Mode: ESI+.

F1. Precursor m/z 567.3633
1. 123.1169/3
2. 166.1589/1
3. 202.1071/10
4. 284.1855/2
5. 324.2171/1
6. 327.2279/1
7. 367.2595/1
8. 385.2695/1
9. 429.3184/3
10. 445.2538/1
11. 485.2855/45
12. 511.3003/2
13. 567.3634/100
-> Likely formula C30H50N2O8 ([M+H]+, ion C30H51N2O8+). RT 859 s.
Fragment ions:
- 123.1169: C9H15+
- 202.1071: C9H16NO4+
- 429.3184: C24H45O6+ (loss of C6H6N2O2)
- 485.2855: C24H41N2O8+ (loss of C6H10)
- 567.3634: C30H51N2O8+ (precursor)

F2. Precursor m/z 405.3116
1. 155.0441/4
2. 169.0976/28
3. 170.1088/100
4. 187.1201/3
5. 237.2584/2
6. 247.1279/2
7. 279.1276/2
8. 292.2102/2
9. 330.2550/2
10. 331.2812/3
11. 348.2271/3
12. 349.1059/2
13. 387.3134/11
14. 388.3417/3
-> Ranked ion formulas (unconfirmed): C24H41N2O3+ (53% of fragment height). If right, neutral C24H40N2O3, [M+H]+. Assuming C24H41N2O3+: peaks explained: 169.0976 C8H13N2O2+, 155.0441 C6H7N2O3+. RT 818 s.

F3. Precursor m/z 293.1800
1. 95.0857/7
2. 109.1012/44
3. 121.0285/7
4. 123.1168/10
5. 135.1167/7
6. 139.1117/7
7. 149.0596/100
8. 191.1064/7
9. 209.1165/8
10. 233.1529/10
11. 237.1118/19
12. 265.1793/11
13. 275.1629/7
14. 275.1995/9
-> Fragments with one fitting formula: 135.1167 C10H15+, 123.1168 C9H15+, 109.1012 C8H13+, 95.0857 C7H11+. RT 778 s.

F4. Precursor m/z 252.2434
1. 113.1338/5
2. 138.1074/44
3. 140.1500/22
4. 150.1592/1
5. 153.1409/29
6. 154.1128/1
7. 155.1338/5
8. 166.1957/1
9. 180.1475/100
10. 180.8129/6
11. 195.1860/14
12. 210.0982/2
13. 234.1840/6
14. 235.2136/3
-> Ion formula C15H30N3+; adduct and structure open. This scan alone may not settle the call. Much of the strong signal is not assigned to this ion. RT 720 s.

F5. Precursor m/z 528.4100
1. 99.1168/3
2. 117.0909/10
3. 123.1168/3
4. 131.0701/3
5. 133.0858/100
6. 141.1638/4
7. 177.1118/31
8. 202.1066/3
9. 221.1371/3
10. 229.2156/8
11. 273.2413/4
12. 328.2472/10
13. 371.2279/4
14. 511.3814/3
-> Tentatively CCCCCCCCCCOCCOCCOCCOCCOCCOCCOCCOCCO or a related isomer (C26H54O9, [M+NH4]+). RT 871 s.
Candidates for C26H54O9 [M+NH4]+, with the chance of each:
- 0.53 CCCCCCCCCCOCCOCCOCCOCCOCCOCCOCCOCCO
- 0.04 CC(C)CCCCCCCOCCOCCOCCOCCOCCOCCOCCOCCO
- 0.43 not listed
Fragment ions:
- 117.0909: C6H13O2+
- 133.0858: C6H13O3+
- 141.1638: C10H21+
- 177.1118: C8H17O4+
- 229.2156: C14H29O2+

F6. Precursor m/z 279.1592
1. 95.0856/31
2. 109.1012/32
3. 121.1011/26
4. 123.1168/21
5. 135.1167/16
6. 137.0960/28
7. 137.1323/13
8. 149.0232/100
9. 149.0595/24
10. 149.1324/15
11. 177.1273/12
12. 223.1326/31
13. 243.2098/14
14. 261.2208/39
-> Likely formula C16H22O4 ([M+H]+, ion C16H23O4+). RT 749 s.
Candidates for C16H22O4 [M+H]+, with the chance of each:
- 0.20 Dibutyl phthalate, CCCCOC(=O)c1ccccc1C(=O)OCCCC
- 0.11 Diisobutyl phthalate, CC(C)COC(=O)c1ccccc1C(=O)OCC(C)C
- 0.06 MEHP, CCCCC(CC)COC(=O)c1ccccc1C(=O)O
- 0.04 Octyl hydrogen phthalate, CCCCCCCCOC(=O)c1ccccc1C(=O)O
- 0.59 not listed
Fragment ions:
- 95.0856: C7H11+ (loss of C9H12O4)
- 109.1012: C8H13+ (loss of C8H10O4)
- 121.1011: C9H13+ (loss of C7H10O4)
- 123.1168: C9H15+ (loss of C7H8O4)
- 135.1167: C10H15+ (loss of C6H8O4)
- 137.0960: C9H13O+ (loss of C7H10O3)
- 137.1323: C10H17+ (loss of C6H6O4)
- 149.0232: C8H5O3+ (loss of C8H18O)
- 149.0595: C9H9O2+ (loss of C7H14O2)
- 149.1324: C11H17+ (loss of C5H6O4)
- 177.1273: C12H17O+ (loss of C4H6O3)
- 223.1326: C13H19O3+ (loss of C3H4O)

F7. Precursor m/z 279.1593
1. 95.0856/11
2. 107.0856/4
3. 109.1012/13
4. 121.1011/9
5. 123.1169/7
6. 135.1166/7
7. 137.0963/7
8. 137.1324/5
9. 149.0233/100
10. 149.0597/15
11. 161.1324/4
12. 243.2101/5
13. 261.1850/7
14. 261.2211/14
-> Likely formula C16H22O4 ([M+H]+, ion C16H23O4+). This scan alone may not settle the call. RT 816 s.
Candidates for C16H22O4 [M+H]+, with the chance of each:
- 0.30 Dibutyl phthalate, CCCCOC(=O)c1ccccc1C(=O)OCCCC
- 0.05 Diisobutyl phthalate, CC(C)COC(=O)c1ccccc1C(=O)OCC(C)C
- 0.05 MEHP, CCCCC(CC)COC(=O)c1ccccc1C(=O)O
- 0.04 Octyl hydrogen phthalate, CCCCCCCCOC(=O)c1ccccc1C(=O)O
- 0.56 not listed
Fragment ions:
- 95.0856: C7H11+ (loss of C9H12O4)
- 109.1012: C8H13+ (loss of C8H10O4)
- 121.1011: C9H13+ (loss of C7H10O4)
- 123.1169: C9H15+ (loss of C7H8O4)
- 135.1166: C10H15+ (loss of C6H8O4)
- 137.0963: C9H13O+ (loss of C7H10O3)
- 137.1324: C10H17+ (loss of C6H6O4)
- 149.0233: C8H5O3+ (loss of C8H18O)
- 149.0597: C9H9O2+ (loss of C7H14O2)
- 161.1324: C12H17+ (loss of C4H6O4)

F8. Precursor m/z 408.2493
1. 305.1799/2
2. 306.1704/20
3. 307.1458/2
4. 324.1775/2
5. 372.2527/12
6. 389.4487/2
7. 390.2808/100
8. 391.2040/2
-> Tentative composition C21H34N3O5+. This scan alone may not settle the call. Much of the strong signal is not assigned to this ion. RT 873 s.

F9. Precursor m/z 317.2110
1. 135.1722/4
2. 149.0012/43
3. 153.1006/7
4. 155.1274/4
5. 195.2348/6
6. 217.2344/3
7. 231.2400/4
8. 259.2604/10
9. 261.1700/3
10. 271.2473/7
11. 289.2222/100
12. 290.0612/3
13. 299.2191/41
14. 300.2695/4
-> Tentative composition C20H29O3+. Much of the strong signal is not assigned to this ion. RT 737 s.

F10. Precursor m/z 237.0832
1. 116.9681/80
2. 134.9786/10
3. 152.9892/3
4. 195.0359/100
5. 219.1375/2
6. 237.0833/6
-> Reads as calcium adduct ion (CaC8H21O3S+). RT 775 s.

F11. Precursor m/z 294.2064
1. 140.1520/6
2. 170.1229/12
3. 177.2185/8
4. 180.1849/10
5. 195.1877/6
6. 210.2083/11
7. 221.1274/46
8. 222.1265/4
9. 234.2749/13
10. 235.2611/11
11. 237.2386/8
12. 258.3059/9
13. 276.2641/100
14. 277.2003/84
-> Tentative composition C17H28NO3+. Much of the strong signal is not assigned to this ion. RT 768 s.

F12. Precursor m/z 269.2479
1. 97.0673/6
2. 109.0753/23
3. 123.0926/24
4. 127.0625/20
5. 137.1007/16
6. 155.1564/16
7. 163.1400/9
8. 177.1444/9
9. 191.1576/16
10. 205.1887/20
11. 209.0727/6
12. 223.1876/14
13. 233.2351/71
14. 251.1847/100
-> Ion formula C17H33O2+; adduct and structure open. This scan alone may not settle the call. Much of the strong signal is not assigned to this ion. RT 819 s.

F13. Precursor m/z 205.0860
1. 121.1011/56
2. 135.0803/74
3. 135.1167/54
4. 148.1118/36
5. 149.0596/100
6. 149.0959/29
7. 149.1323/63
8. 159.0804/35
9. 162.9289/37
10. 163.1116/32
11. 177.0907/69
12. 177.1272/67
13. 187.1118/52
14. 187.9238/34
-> Tentative composition C12H13O3+. RT 776 s.

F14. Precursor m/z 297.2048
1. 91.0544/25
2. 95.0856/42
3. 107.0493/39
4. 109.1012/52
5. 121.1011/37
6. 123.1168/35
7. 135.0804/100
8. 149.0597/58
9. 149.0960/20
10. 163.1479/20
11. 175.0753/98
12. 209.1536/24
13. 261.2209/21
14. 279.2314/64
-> Tentative composition C17H29O4+. RT 794 s.
Candidates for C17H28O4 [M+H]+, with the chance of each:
- 0.08 1-O-methyl 2-O-[(4Z)-2,2,5,9-tetramethyldeca-4,8-dienyl], COC(=O)C(=O)OCC(C)(C)CC=C(C)CCC=C(C)C
- 0.06 COC(=O)OCC=C(C)CCC=C(C)CCC1OC1(C)C
- 0.05 COC(=O)OCC(C)=CCCC(C)=CCC(C)(C)C(C)=O
- 0.81 not listed
Fragment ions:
- 91.0544: C7H7+
- 95.0856: C7H11+
- 107.0493: C7H7O+ (loss of C10H22O3)
- 109.1012: C8H13+ (loss of C9H16O4)
- 121.1011: C9H13+ (loss of C8H16O4)
- 123.1168: C9H15+ (loss of C8H14O4)
- 135.0804: C9H11O+ (loss of C8H18O3)
- 149.0597: C9H9O2+ (loss of C8H20O2)
- 149.0960: C10H13O+ (loss of C7H16O3)
- 163.1479: C12H19+ (loss of C5H10O4)
- 209.1536: C13H21O2+ (loss of C4H8O2)

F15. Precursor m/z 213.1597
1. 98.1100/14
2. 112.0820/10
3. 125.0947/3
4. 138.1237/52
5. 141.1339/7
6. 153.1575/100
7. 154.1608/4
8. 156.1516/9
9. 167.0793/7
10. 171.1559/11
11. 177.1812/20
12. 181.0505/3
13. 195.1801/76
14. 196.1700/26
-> Ion formula C11H21N2O2+; adduct and structure open. This scan alone may not settle the call. Much of the strong signal is not assigned to this ion. RT 815 s.

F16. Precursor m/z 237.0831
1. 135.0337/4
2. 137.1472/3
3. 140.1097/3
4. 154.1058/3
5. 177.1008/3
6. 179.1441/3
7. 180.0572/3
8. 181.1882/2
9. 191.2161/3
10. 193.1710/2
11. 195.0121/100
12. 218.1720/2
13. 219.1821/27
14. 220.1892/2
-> Reads as calcium adduct ion (CaC8H21O3S+). This scan alone may not settle the call. RT 710 s.

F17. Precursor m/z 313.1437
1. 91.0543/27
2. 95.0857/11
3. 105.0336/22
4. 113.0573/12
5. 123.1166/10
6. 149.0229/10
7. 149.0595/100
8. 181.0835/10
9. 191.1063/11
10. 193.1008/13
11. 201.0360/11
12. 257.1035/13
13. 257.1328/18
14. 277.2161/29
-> Likely formula C19H20O4 ([M+H]+, ion C19H21O4+). RT 801 s.
Fragment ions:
- 91.0543: C7H7+
- 95.0857: C7H11+
- 105.0336: C7H5O+
- 123.1166: C9H15+ (loss of C10H6O4)
- 149.0229: C8H5O3+ (loss of C11H16O)
- 149.0595: C9H9O2+ (loss of C10H12O2)
- 191.1063: C12H15O2+ (loss of C7H6O2)
- 193.1008: C15H13+ (loss of C4H8O4)

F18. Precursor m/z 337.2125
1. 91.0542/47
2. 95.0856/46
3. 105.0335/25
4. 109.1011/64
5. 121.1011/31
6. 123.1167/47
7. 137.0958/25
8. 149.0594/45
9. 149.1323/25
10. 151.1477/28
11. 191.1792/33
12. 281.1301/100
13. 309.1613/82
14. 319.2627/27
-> Fragments with one fitting formula: 151.1477 C11H19+, 149.1323 C11H17+, 123.1167 C9H15+, 121.1011 C9H13+, 109.1011 C8H13+, 95.0856 C7H11+, 91.0542 C7H7+. Commonly read as 91.0542 (benzyl or tropylium), though other structures fit. RT 863 s.

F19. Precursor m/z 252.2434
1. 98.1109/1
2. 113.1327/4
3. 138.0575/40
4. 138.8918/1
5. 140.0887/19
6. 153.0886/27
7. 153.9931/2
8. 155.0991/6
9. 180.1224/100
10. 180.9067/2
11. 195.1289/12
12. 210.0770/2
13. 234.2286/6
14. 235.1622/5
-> Ion formula C15H30N3+; adduct and structure open. This scan alone may not settle the call. Much of the strong signal is not assigned to this ion. RT 848 s.

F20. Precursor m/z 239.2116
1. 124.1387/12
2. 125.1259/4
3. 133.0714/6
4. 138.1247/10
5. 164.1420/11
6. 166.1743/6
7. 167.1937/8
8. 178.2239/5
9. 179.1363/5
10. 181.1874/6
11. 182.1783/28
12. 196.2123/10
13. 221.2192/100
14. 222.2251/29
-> Ion formula C14H27N2O+; adduct and structure open. This scan alone may not settle the call. Much of the strong signal is not assigned to this ion. RT 755 s.

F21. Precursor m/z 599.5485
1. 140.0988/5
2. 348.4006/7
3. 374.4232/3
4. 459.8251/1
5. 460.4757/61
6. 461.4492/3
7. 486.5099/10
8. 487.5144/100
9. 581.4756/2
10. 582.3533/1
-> Likely inorganic or metal-containing ion. This scan alone may not settle the call. RT 783 s.

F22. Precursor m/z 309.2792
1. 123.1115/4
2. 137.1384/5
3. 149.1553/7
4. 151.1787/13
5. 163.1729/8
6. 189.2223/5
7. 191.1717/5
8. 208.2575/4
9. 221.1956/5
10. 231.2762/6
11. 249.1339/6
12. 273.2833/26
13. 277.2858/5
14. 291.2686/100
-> Likely formula C20H36O2 ([M+H]+, ion C20H37O2+). RT 799 s.
Fragment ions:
- 291.2686: C20H35O+ (loss of H2O)

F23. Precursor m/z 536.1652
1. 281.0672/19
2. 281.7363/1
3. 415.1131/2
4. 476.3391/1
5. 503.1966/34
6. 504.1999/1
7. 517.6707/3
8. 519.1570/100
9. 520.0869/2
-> Likely siloxane background ion. This scan alone may not settle the call. RT 808 s.

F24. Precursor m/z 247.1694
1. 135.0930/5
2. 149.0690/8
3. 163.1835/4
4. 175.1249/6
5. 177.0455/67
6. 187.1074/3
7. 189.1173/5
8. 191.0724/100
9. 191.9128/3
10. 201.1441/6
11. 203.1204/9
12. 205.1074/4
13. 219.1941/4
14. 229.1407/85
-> Ion formula C16H23O2+; adduct and structure open. This scan alone may not settle the call. Much of the strong signal is not assigned to this ion. RT 785 s.

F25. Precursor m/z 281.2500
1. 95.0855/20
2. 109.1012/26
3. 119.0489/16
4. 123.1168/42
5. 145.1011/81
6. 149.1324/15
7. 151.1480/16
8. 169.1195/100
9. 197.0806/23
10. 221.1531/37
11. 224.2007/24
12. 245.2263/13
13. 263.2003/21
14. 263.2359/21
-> Unassigned. RT 779 s.

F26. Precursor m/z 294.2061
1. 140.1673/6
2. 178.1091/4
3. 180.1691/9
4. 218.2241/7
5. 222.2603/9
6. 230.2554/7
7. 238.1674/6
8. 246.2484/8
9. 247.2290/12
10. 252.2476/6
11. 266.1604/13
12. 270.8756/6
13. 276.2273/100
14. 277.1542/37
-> Tentative composition C17H28NO3+. Much of the strong signal is not assigned to this ion. RT 686 s.

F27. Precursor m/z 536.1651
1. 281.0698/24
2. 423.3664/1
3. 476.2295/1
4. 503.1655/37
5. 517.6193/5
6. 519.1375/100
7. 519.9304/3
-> Likely siloxane background ion. This scan alone may not settle the call. RT 743 s.

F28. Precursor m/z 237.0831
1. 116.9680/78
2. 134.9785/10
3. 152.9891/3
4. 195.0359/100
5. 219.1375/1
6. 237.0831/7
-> Reads as calcium adduct ion (CaC8H21O3S+). RT 845 s.

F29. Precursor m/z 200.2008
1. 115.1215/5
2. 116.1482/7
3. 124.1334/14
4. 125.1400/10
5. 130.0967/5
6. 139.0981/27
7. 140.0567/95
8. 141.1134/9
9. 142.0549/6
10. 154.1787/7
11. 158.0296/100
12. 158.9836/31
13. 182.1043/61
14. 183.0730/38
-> Tentative composition C12H26NO+. Much of the strong signal is not assigned to this ion. RT 850 s.

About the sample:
Organism or sample type: Homo sapiens
Acquired on: LTQ Orbitrap Velos
Sample: extract: MPLEx chloroform/methanol, organic phase; material: primary human airway epithelial cells; time: 36 h; method: lipidomics, positive mode, LTQ Orbitrap Velos, HSS T3 column; treatment: mock infection
Project: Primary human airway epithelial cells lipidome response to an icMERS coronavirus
